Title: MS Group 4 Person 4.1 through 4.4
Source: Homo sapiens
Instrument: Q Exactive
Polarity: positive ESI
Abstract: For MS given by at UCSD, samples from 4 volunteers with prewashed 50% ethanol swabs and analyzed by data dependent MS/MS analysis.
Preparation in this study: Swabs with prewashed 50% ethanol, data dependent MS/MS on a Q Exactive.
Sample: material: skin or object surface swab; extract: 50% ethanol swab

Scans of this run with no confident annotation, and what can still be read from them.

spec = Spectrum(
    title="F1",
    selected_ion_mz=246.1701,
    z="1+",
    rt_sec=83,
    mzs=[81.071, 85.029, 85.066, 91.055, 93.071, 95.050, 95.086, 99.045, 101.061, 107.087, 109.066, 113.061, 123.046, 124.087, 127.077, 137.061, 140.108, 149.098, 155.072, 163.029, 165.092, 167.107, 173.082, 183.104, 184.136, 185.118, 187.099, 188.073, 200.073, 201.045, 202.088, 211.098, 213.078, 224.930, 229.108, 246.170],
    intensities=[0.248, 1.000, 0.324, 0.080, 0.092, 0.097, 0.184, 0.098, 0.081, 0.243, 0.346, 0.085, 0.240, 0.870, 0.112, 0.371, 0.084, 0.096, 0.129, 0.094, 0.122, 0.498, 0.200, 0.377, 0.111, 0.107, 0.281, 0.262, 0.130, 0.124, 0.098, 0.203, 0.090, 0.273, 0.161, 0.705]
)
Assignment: Composition C12H24NO4+; not identified further. A better scan would help confirm this.

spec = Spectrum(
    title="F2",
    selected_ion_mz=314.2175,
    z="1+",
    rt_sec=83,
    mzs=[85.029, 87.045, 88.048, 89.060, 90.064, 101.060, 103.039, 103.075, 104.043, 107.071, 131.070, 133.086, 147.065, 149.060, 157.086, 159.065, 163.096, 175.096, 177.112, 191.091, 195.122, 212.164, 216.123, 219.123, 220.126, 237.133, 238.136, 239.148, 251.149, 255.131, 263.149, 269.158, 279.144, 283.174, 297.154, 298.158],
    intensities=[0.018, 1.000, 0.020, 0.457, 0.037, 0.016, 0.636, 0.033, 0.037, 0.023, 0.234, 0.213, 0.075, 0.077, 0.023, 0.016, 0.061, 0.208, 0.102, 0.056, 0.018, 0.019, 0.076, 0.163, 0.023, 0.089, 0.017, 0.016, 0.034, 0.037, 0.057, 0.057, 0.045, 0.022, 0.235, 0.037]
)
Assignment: Best ion formula, uncertain: C13H32NO7+. The call may need more than this one scan. (p = 0.67).
Assigned peaks: 87.045 C4H7O2+; 89.060 C4H9O2+; 103.039 C4H7O3+; 131.070 C6H11O3+ loss of C7H21NO4; 147.065 C6H11O4+ loss of C7H21NO3; 149.060 C9H9O2+ loss of C4H23NO5; 163.096 C7H15O4+ loss of C6H17NO3; 216.123 C10H18NO4+ loss of C3H14O3; 219.123 C10H19O5+ loss of C3H13NO2; 237.133 C10H21O6+ loss of C3H11NO; 269.158 C11H25O7+ loss of C2H7N
Possible structures for C13H28O7 [M+NH4]+ (probability): 0.21 hexaethylene glycol monomethyl ether, COCCOCCOCCOCCOCCOCCO; 0.04 OCCCOCCOCCOCCOCCOCCO; 0.75 none of these

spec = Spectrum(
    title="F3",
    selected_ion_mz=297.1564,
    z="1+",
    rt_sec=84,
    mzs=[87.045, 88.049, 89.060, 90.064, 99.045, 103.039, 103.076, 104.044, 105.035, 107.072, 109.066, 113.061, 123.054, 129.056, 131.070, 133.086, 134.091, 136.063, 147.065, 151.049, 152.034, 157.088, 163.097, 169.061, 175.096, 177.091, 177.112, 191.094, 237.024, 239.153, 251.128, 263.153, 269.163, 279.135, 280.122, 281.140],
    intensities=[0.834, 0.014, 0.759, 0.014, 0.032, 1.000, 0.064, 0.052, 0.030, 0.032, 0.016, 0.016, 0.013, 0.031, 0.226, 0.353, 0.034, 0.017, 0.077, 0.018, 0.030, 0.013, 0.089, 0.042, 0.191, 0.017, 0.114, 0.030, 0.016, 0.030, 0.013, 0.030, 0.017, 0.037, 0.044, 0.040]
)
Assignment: Reads as magnesium adduct ion (MgC17H23NO2+). (p = 0.78)

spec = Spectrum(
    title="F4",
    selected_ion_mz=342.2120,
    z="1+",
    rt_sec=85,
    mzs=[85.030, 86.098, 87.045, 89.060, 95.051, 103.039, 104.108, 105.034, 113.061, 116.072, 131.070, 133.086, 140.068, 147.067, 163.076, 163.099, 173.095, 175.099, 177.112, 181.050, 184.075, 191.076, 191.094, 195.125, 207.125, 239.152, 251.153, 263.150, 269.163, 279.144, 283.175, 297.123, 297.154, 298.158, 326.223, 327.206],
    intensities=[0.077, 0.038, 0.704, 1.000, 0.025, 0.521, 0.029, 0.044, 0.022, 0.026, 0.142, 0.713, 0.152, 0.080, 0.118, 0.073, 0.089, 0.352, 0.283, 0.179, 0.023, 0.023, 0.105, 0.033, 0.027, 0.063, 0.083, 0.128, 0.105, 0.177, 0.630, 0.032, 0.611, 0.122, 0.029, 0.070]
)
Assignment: Best ion formula, uncertain: C14H32NO8+. (p = 0.82).
Assigned peaks: 87.045 C4H7O2+; 89.060 C4H9O2+; 103.039 C4H7O3+; 105.034 C7H5O+; 131.070 C6H11O3+; 163.076 C10H11O2+ loss of C4H21NO6; 175.099 C11H13NO+•; 181.050 C9H9O4+ loss of C5H23NO4; 263.150 C12H23O6+ loss of C2H9NO2; 269.163 C14H23NO4+•; 279.144 C12H23O7+ loss of C2H9NO; 283.175 C12H27O7+ loss of C2H5NO; 297.154 C12H25O8+ loss of C2H7N

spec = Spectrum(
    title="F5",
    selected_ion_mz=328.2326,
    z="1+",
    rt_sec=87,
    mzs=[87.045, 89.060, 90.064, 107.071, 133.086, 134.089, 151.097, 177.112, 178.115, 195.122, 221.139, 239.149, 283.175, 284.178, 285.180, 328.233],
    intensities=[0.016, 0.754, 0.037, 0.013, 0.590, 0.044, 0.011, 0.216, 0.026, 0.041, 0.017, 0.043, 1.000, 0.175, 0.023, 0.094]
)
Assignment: Tentatively CCOCCOCCOCCOCCOCCOCCO (C14H30O7, [M+NH4]+). Likely class: Organooxygen compounds. (p = 0.62).
Assigned peaks: 89.060 C4H9O2+; 195.122 C8H19O5+ loss of C6H15NO2; 239.149 C10H23O6+ loss of C4H11NO; 283.175 C12H27O7+ loss of C2H7N; 328.233 C14H34NO7+ (precursor)
Possible structures for C14H30O7 [M+NH4]+ (probability): 0.62 CCOCCOCCOCCOCCOCCOCCO; 0.38 none of these

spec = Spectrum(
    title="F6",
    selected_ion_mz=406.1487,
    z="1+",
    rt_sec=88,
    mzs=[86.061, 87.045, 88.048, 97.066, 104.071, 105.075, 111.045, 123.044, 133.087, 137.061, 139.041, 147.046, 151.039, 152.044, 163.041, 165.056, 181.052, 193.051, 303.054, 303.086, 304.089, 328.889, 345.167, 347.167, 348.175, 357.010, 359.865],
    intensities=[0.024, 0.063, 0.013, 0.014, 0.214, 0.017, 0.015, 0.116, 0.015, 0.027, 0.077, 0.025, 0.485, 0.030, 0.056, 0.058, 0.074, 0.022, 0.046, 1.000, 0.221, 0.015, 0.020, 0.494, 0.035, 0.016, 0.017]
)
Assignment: C20H24NO8+; most likely C20H23NO8 as [M+H]+. No structure assigned. (p = 0.75).
Assigned peaks: 104.071 C4H10NO2+; 123.044 C7H7O2+; 151.039 C8H7O3+; 303.086 C16H15O6+ loss of C4H9NO2
Possible structures for C20H23NO8 [M+H]+ (probability): 0.14 O=C(O)CCCNCc1c(O)cc(O)c2c1OC(c1ccc(O)c(O)c1)C(O)C2 (in silico); 0.86 none of these

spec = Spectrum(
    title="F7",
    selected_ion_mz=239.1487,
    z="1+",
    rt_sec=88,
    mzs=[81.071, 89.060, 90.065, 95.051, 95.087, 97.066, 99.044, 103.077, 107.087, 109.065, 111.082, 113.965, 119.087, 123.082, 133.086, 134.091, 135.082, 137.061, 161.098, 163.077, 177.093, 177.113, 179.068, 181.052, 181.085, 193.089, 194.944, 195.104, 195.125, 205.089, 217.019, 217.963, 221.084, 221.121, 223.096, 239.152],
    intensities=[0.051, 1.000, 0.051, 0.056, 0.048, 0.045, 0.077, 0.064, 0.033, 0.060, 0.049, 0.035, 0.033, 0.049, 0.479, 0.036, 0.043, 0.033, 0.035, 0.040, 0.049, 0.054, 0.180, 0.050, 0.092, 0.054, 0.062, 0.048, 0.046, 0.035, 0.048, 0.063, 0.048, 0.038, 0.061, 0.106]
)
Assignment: Tentatively pentaethylene glycol, OCCOCCOCCOCCOCCO (C10H22O6, [M+H]+). (p = 0.52).
Assigned peaks: 81.071 C6H9+ loss of C4H14O6; 89.060 C4H9O2+ loss of C6H14O4; 99.044 C5H7O2+ loss of C5H16O4; 109.065 C7H9O+ loss of C3H14O5
Possible structures for C10H22O6 [M+H]+ (probability): 0.52 pentaethylene glycol, OCCOCCOCCOCCOCCO; 0.48 none of these

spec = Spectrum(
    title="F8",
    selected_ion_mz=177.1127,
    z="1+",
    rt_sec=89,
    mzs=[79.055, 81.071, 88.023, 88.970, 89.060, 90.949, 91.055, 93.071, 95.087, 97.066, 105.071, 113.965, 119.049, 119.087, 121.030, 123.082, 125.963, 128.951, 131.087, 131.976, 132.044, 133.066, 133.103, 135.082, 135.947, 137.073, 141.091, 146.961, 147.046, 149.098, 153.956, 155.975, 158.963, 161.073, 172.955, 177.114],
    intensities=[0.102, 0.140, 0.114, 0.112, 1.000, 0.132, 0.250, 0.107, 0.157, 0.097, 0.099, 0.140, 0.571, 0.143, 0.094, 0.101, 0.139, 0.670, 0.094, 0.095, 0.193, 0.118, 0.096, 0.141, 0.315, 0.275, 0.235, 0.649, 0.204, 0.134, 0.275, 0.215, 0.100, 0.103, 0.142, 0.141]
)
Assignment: Best ion formula, uncertain: C8H17O4+. Some main peaks are unassigned, so the spectrum may be mixed.

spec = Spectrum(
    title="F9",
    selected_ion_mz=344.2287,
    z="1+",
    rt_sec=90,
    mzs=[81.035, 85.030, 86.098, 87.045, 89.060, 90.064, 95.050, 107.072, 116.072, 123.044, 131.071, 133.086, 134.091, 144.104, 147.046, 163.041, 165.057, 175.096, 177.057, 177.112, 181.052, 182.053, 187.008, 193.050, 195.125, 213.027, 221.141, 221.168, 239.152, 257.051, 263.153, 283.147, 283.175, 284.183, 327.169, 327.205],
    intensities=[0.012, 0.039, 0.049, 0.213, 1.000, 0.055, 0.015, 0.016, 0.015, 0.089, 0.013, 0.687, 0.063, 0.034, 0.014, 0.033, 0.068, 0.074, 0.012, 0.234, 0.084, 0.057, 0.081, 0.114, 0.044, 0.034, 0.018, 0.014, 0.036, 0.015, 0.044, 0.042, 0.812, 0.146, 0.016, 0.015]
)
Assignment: Likely heptaethylene glycol, OCCOCCOCCOCCOCCOCCOCCO (C14H30O8, [M+NH4]+). Likely class: Organooxygen compounds. (p = 0.78).
Assigned peaks: 87.045 C4H7O2+; 89.060 C4H9O2+ (*CCOCCO); 123.044 C7H7O2+; 175.096 C8H15O4+ loss of C6H19NO4; 283.175 C12H27O7+ (*OCCOCCOCCOCCOCCOCCO)
Possible structures for C14H30O8 [M+NH4]+ (probability): 0.78 heptaethylene glycol, OCCOCCOCCOCCOCCOCCOCCO; 0.22 none of these

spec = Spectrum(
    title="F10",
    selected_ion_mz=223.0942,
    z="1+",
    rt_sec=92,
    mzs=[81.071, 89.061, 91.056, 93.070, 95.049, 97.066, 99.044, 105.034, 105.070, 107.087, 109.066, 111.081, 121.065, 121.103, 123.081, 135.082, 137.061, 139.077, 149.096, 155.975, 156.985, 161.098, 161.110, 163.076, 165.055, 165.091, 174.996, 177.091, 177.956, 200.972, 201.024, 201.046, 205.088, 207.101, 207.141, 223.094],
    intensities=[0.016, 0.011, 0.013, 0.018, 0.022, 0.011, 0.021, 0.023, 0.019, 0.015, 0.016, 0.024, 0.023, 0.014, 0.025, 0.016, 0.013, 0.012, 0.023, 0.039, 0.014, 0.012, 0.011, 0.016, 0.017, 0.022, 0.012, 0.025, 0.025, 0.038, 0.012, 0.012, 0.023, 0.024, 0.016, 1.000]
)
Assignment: C10H16NaO4+; most likely C10H16O4 as [M+Na]+. No structure assigned.

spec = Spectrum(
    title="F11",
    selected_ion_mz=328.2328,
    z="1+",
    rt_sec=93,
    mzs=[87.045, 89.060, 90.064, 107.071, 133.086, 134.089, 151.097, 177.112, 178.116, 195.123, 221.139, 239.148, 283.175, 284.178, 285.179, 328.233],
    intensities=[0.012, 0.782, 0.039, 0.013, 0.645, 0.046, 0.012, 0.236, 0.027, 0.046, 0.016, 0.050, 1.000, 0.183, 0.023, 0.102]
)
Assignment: Tentatively CCOCCOCCOCCOCCOCCOCCO (C14H30O7, [M+NH4]+). Likely class: Organooxygen compounds. (p = 0.62).
Assigned peaks: 89.060 C4H9O2+; 195.123 C8H19O5+ loss of C6H15NO2; 239.148 C10H23O6+ loss of C4H11NO; 283.175 C12H27O7+ loss of C2H7N; 328.233 C14H34NO7+ (precursor)
Possible structures for C14H30O7 [M+NH4]+ (probability): 0.62 CCOCCOCCOCCOCCOCCOCCO; 0.38 none of these

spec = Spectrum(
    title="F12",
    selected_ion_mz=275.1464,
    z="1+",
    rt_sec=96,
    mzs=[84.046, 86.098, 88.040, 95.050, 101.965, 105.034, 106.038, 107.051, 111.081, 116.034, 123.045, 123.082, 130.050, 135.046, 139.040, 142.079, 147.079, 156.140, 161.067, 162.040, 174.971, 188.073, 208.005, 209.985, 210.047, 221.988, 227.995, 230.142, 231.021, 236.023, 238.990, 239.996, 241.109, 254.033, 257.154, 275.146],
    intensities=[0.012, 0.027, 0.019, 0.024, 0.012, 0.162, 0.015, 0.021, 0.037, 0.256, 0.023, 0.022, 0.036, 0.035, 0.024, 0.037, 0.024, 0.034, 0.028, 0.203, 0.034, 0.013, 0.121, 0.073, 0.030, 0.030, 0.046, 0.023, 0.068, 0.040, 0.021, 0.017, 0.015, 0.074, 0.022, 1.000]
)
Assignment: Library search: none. No formula scored well. Fragments with one fitting formula: 111.081 C7H11O+.

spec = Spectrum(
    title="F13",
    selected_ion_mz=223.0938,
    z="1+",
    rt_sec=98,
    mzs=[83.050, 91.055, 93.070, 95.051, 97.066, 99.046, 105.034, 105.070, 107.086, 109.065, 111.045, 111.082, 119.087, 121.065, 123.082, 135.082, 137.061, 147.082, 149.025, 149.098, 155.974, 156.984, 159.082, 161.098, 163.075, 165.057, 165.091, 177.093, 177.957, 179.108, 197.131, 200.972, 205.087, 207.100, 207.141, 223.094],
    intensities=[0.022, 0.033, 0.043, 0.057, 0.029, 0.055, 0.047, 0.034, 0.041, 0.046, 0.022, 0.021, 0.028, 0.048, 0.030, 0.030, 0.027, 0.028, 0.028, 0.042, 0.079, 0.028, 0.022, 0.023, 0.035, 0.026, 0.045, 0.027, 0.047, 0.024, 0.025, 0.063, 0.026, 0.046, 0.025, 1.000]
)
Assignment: Best ion formula, uncertain: C10H16NaO4+.

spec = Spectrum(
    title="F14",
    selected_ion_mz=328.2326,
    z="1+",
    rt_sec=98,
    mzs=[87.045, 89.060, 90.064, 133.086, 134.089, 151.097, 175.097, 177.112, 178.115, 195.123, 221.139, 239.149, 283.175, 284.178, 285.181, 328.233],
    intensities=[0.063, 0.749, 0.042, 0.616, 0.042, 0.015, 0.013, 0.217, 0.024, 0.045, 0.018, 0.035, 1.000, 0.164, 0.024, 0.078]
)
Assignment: Tentatively CCOCCOCCOCCOCCOCCOCCO (C14H30O7, [M+NH4]+). Likely class: Organooxygen compounds. (p = 0.62).
Assigned peaks: 87.045 C4H7O2+; 89.060 C4H9O2+; 195.123 C8H19O5+ loss of C6H15NO2; 283.175 C12H27O7+ loss of C2H7N; 328.233 C14H34NO7+ (precursor)
Possible structures for C14H30O7 [M+NH4]+ (probability): 0.62 CCOCCOCCOCCOCCOCCOCCO; 0.38 none of these

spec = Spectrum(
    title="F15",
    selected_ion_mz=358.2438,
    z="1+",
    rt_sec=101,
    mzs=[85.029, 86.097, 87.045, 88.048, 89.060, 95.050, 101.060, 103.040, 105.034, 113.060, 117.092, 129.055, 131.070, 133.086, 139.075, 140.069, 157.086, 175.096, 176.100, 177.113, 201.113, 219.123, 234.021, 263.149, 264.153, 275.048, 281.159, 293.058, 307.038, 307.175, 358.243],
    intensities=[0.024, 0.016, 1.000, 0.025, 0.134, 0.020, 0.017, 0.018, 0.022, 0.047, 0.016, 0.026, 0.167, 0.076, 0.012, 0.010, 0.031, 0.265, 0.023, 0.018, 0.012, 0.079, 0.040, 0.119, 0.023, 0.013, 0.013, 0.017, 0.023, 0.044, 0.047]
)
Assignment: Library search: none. No formula scored well. Fragments with one fitting formula: 131.070 C6H11O3+, 89.060 C4H9O2+, 87.045 C4H7O2+.
